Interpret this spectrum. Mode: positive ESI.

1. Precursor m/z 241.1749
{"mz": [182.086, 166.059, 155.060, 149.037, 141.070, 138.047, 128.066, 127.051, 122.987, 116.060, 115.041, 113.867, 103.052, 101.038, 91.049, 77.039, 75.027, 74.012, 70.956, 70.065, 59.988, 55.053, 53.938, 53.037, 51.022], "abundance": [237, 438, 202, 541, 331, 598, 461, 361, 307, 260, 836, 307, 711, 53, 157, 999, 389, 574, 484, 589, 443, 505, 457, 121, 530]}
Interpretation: Low-mass fragments fit 70.065 C4H8N+. Observed at 1.6 min.

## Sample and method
Sample origin: Antarctic bacteria
Acquired on: Agilent QTOF
Preparation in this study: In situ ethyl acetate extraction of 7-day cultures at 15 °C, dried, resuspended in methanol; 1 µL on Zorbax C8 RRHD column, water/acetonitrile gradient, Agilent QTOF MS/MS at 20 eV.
Sample metadata: medium: ES
Title: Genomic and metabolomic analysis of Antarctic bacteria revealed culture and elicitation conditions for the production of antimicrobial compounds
Keywords: Metabolome, Antarctic, Bacteria
